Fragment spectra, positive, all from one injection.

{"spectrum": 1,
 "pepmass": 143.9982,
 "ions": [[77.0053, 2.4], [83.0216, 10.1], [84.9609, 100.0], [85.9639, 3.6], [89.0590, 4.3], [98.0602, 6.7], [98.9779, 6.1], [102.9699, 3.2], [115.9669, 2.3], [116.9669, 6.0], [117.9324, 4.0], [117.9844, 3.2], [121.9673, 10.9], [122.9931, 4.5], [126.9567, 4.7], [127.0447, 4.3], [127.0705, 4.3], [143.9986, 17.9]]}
Likely inorganic or metal-containing ion. Observed at 1.0 min.

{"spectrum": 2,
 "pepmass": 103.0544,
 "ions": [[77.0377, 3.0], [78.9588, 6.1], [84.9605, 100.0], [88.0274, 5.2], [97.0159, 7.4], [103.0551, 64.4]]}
The ion is C8H7+. Possibly formed in the source. Much of the strong signal is not assigned to this ion. Observed at 1.2 min.

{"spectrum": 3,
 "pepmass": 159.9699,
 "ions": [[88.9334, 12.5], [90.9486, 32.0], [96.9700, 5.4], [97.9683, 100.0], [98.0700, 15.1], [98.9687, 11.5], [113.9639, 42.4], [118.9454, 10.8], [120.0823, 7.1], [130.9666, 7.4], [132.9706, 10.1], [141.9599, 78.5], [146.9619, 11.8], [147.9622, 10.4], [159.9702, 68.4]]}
Likely inorganic or metal-containing ion. Observed at 1.1 min.

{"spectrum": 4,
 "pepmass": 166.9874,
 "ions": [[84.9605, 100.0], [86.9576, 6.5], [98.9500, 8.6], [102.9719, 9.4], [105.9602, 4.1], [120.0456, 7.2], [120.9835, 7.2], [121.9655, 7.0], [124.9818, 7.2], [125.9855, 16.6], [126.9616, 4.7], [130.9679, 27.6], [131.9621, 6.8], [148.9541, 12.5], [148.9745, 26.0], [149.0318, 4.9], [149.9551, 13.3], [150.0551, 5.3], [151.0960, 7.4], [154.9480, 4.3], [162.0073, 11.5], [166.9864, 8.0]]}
Likely inorganic or metal-containing ion. Observed at 1.0 min.

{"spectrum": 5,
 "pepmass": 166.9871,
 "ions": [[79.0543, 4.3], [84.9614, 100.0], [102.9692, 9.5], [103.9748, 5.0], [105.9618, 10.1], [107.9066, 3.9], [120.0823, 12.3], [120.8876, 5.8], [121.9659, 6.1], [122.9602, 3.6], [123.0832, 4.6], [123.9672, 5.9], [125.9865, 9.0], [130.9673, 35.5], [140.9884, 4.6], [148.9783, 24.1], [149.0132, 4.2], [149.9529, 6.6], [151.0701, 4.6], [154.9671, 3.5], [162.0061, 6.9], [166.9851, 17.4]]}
Likely inorganic or metal-containing ion. Observed at 1.1 min.

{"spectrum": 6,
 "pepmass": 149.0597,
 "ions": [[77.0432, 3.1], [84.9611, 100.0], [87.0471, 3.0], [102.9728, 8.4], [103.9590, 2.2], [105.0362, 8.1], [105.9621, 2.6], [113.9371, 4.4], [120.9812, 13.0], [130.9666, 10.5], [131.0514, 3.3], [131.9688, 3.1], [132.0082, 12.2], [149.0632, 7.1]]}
The ion is C9H9O2+. This scan alone may not settle the call. Much of the strong signal is not assigned to this ion. Observed at 1.1 min.

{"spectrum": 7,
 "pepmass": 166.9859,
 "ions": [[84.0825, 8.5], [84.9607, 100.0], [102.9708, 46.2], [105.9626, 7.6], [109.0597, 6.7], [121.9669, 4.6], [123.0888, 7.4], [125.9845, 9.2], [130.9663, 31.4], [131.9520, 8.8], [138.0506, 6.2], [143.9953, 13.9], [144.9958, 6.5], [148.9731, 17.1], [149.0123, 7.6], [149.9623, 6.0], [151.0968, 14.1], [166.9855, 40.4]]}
Likely inorganic or metal-containing ion. Observed at 1.0 min.

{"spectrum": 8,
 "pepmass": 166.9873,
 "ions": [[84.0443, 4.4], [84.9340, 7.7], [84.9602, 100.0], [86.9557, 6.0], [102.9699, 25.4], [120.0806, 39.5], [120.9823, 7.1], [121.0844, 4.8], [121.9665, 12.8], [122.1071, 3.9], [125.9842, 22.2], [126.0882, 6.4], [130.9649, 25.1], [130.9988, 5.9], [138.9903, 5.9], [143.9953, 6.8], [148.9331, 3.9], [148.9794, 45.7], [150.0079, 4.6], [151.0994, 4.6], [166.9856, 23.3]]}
Likely inorganic or metal-containing ion. Observed at 1.1 min.

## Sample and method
Organism: Mus musculus
Instrument: maXis 4G
Sample metadata: extract: methanol; dose: undiluted; setting: germ-free; material: peripheral blood plasma
Dataset: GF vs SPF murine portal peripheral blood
